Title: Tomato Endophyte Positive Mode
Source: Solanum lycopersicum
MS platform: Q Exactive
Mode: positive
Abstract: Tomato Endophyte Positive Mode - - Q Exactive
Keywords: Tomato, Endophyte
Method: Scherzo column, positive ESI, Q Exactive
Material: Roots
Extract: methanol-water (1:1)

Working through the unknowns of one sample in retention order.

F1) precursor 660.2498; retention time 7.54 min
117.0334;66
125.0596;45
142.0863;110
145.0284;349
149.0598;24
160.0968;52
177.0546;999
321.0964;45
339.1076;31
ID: Ion formula probably C29H42NO16+. (p = 0.84).
Assigned peaks: m/z 321.0964 C16H17O7+; m/z 177.0546 C10H9O3+; m/z 160.0968 C7H14NO3+; m/z 145.0284 C9H5O2+; m/z 142.0863 C7H12NO2+; m/z 125.0596 C7H9O2+; m/z 117.0334 C8H5O+

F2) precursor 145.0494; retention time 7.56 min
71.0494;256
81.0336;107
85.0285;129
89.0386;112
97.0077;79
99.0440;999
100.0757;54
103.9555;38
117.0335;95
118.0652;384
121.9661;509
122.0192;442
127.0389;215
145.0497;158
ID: The ion is C6H9O4+. This scan alone may not settle the call. (p = 0.98).
Assigned peaks: m/z 145.0497 C6H9O4+ precursor; m/z 127.0389 C6H7O3+ loss of H2O; m/z 99.0440 C5H7O2+ loss of CH2O2; m/z 85.0285 C4H5O2+ loss of C2H4O2; m/z 81.0336 C5H5O+ loss of CH2O2 + H2O; m/z 71.0494 C4H7O+ loss of C2H2O3

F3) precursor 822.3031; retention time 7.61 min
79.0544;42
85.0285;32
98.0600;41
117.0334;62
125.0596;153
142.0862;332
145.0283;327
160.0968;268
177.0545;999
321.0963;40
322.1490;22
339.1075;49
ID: Small ions: 160.0968 C7H14NO3+, 142.0862 C7H12NO2+. Formula: undetermined. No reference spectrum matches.

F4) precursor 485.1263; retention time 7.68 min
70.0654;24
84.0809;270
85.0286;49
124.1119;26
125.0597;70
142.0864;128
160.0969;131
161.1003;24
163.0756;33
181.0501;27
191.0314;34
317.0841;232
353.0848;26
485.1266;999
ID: Small ions: 160.0969 C7H14NO3+, 142.0864 C7H12NO2+, 125.0597 C7H9O2+, 124.1119 C8H14N+, 85.0286 C4H5O2+, 84.0809 C5H10N+, 70.0654 C4H8N+. Commonly read as 84.0809 (lysine or pipecolate immonium), though other structures fit. Formula: undetermined. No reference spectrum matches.

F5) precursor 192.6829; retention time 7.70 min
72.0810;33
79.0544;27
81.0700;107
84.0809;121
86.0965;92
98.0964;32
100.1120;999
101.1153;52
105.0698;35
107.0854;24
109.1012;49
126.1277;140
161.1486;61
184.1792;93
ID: Formula: undetermined. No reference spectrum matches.

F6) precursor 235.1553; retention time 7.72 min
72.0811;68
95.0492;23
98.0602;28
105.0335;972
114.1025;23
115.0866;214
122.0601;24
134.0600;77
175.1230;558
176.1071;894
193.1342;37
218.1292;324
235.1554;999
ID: Likely benzoylagmatine, N=C(N)NCCCCNC(=O)c1ccccc1 (C12H18N4O, [M+H]+). (p = 0.74).
Assigned peaks: m/z 235.1554 C12H19N4O+ precursor; m/z 218.1292 C12H16N3O+ loss of NH3; m/z 176.1071 C11H14NO+ (piece *CCCCNC(=O)c1ccccc1); m/z 175.1230 C11H15N2+ loss of CH4N2O; m/z 134.0600 C8H8NO+ (piece *CNC(=O)c1ccccc1); m/z 115.0866 C5H11N2O+ loss of C7H8N2; m/z 105.0335 C7H5O+ benzoyl; m/z 72.0811 C4H10N+ loss of C8H9N3O
Structure candidates for C12H18N4O [M+H]+, most likely first: benzoylagmatine, N=C(N)NCCCCNC(=O)c1ccccc1 (0.74); none of these (0.26)

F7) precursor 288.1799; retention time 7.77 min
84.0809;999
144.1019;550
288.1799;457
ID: Ion C14H26NO5+, likely [M+H]+ of C14H25NO5; structure open. (p = 0.82).
Assigned peaks: m/z 288.1799 C14H26NO5+ precursor; m/z 144.1019 C7H14NO2+ loss of C7H12O3; m/z 84.0809 C5H10N+

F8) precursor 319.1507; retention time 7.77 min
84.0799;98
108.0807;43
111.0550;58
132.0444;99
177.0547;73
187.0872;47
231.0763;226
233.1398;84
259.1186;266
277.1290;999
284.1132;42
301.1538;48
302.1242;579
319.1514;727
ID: Ion formula probably C13H23N2O7+. The call may need more than this one scan. (p = 0.54).
Assigned peaks: m/z 319.1514 C13H23N2O7+ precursor; m/z 302.1242 C13H20NO7+ loss of NH3; m/z 284.1132 C13H18NO6+ loss of H2O + NH3; m/z 277.1290 C12H21O7+ loss of CH2N2; m/z 259.1186 C12H19O6+ loss of CH4N2O; m/z 231.0763 C12H11N2O3+ loss of CH12O4; m/z 187.0872 C11H11N2O+ loss of C2H12O6; m/z 177.0547 C10H9O3+ loss of C3H14N2O4; m/z 132.0444 C8H6NO+ loss of C5H17NO6; m/z 111.0550 C5H7N2O+; m/z 108.0807 C7H10N+; m/z 84.0799 C5H10N+
